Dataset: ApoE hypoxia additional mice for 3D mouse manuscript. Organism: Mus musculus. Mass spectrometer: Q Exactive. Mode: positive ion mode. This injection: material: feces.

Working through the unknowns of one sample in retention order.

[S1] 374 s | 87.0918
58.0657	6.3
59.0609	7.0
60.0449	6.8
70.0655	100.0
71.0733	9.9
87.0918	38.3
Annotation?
Tentatively Piperazine, C1CNCCN1 (C4H10N2, [M+H]+). Estimated probability 0.70.
Fragment ions: 58.0657 C3H8N+ loss of CH3N; 59.0609 C2H7N2+ loss of C2H4; 70.0655 C4H8N+ loss of NH3; 87.0918 C4H11N2+ (precursor)
Structure candidates for C4H10N2 [M+H]+, most likely first: 0.70 Piperazine, C1CNCCN1; 0.04 pyrrolidin-3-amine, NC1CCNC1; 0.26 something else

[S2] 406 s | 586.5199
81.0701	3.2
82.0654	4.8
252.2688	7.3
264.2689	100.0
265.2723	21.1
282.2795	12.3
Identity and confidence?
Tentatively the lipid Cer 38:5;O2 (C38H67NO3, [M+H]+). Estimated probability 0.55.
Fragment ions: 82.0654 C5H8N+; 252.2688 C17H34N+; 264.2689 C18H34N+; 282.2795 C18H36NO+

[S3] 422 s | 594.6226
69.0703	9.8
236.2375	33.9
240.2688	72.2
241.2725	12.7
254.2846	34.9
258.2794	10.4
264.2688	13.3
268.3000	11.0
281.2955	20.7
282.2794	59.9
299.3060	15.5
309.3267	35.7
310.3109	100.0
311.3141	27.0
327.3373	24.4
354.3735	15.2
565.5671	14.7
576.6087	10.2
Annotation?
Low-mass fragments fit 69.0703 C5H9+.

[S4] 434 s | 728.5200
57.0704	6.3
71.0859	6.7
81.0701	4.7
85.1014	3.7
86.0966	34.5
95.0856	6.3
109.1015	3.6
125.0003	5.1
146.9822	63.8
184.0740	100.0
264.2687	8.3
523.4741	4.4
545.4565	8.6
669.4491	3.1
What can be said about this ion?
Ion formula probably C38H76NNaO8P+. Class: Glycerophospholipids. Estimated probability 0.87.
Fragment ions: 57.0704 C4H9+; 71.0859 C5H11+; 81.0701 C6H9+; 86.0966 C5H12N+; 95.0856 C7H11+; 146.9822 C2H5NaO4P+; 264.2687 C18H34N+; 523.4741 C33H63O4+

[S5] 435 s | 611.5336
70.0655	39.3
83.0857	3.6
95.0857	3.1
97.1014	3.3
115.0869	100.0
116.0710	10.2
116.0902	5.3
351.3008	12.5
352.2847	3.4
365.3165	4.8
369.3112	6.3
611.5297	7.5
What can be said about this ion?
Tentatively 5-amino-2-(9-tridecanoyloxyoctadecanoylamino)pentanoic acid, CCCCCCCCCCCCC(=O)OC(CCCCCCCCC)CCCCCCCC(=O)NC(CCCN)C(=O)O or a related isomer (C36H70N2O5, [M+H]+). Class: Carboxylic acids and derivatives. Estimated probability 0.52.
Fragment ions: 70.0655 C4H8N+; 115.0869 C5H11N2O+; 116.0710 C5H10NO2+; 351.3008 C21H39N2O2+; 365.3165 C22H41N2O2+; 369.3112 C21H41N2O3+

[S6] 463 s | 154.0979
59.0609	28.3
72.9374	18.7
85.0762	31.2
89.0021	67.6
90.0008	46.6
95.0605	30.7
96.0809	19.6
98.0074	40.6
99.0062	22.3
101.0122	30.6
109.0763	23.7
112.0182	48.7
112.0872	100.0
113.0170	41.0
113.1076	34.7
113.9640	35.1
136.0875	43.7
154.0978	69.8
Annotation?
Tentatively N-Acetylhistamine, CC(=O)NCCc1c[nH]cn1 or a related isomer (C7H11N3O, [M+H]+).

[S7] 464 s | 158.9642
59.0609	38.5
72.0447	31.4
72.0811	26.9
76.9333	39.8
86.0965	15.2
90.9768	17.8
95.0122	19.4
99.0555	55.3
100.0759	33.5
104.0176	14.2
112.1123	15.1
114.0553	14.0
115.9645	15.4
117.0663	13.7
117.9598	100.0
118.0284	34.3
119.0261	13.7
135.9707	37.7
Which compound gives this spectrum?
Not annotated.

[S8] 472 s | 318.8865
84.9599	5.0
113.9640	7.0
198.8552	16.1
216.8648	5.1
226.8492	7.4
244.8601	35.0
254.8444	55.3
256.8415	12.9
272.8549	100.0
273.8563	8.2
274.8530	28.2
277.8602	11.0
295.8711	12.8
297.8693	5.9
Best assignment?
Reads as inorganic or metal-containing ion. Estimated probability 0.80.

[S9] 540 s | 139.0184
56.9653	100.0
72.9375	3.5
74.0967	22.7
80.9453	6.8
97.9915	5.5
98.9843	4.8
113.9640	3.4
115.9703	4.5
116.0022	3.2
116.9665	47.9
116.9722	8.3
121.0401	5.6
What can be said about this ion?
Probably not a sample metabolite as such: calcium adduct ion, CaC4H7N2O+. Estimated probability 0.55.
